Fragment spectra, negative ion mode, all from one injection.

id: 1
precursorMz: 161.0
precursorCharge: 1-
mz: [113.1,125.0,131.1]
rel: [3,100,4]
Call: Ion formula probably C6H3Cl2O-. This scan alone may not settle the call. It comes off at 2494 s. Energy setting: 35.

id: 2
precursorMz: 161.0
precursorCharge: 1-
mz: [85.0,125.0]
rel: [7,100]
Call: Reads as inorganic or metal-containing ion. It comes off at 2487 s. Energy setting: 35.

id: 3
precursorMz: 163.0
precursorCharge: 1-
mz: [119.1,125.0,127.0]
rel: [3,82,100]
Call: Ion formula probably C6H3Cl2O-. The selected precursor is its M+2 isotope peak. It comes off at 2491 s. Energy setting: 35.

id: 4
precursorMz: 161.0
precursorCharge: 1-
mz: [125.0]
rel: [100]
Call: Ion formula probably C6H3Cl2O-. This scan alone may not settle the call. It comes off at 2499 s. Energy setting: 35.

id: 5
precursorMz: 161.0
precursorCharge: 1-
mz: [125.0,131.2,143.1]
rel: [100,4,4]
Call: Reads as inorganic or metal-containing ion. It comes off at 2496 s. Energy setting: 35.

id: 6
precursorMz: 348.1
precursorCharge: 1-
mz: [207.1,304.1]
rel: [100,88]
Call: Tentatively Ampicillin, CC1(C)SC2C(NC(=O)C(N)c3ccccc3)C(=O)N2C1C(=O)O or a related isomer (C16H19N3O4S, [M-H]-). This scan alone may not settle the call. It comes off at 2490 s. Energy setting: 35.
Possible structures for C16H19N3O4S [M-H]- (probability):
  0.54 Ampicillin, CC1(C)SC2C(NC(=O)C(N)c3ccccc3)C(=O)N2C1C(=O)O
  0.03 Penicillin T, CC1(C)SC2C(NC(=O)Cc3ccc(N)cc3)C(=O)N2C1C(=O)O
  0.43 not listed

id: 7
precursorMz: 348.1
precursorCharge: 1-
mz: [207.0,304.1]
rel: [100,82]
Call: Ion formula probably C16H18N3O4S-. This scan alone may not settle the call. It comes off at 2497 s. Energy setting: 35.

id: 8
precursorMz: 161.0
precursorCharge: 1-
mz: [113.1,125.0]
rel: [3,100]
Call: Ion formula probably C6H3Cl2O-. This scan alone may not settle the call. It comes off at 2483 s. Energy setting: 35.

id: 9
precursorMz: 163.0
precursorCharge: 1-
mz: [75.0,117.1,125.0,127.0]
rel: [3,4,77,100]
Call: Reads as inorganic or metal-containing ion. It comes off at 2498 s. Energy setting: 35.

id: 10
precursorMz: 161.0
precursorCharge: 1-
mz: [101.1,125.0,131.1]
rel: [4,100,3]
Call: Ion formula probably C6H3Cl2O-. May be an in-source fragment. It comes off at 2485 s. Energy setting: 35.

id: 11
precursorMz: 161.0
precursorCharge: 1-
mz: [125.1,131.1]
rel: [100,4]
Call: Ion formula probably C6H3Cl2O-. This scan alone may not settle the call. It comes off at 2489 s. Energy setting: 35.

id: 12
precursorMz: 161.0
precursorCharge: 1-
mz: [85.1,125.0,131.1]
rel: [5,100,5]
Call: Ion formula probably C6H3Cl2O-. It comes off at 2492 s. Energy setting: 35.
Possible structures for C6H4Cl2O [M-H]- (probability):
  0.30 2,5-Dichlorophenol, Oc1cc(Cl)ccc1Cl
  0.10 3,4-Dichlorophenol, Oc1ccc(Cl)c(Cl)c1
  0.05 2,4-Dichlorophenol, Oc1ccc(Cl)cc1Cl
  0.55 not listed

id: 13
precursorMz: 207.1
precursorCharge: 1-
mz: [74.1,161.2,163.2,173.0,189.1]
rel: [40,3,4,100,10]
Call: Ion formula probably C10H11N2OS-. May be an in-source fragment. It comes off at 2489 s. Energy setting: 35.

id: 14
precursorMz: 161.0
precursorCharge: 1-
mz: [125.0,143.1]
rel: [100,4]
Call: Ion formula probably C6H3Cl2O-. This scan alone may not settle the call. It comes off at 2490 s. Energy setting: 35.

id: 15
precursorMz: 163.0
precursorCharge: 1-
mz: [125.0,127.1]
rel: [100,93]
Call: Ion formula probably C6H3Cl2O-. The selected precursor is its M+2 isotope peak. It comes off at 2482 s. Energy setting: 35.

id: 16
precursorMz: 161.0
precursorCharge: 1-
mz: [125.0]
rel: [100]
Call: Ion formula probably C6H3Cl2O-. This scan alone may not settle the call. It comes off at 2501 s. Energy setting: 35.

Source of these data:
Listed for the study as a whole: Jatropha curcas, blank sample
Instrument: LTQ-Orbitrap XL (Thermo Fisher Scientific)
Sample metadata: isolate: KDRI2022_SE15_JC0001; organism: Jatropha curcas; tissue: fruit
Data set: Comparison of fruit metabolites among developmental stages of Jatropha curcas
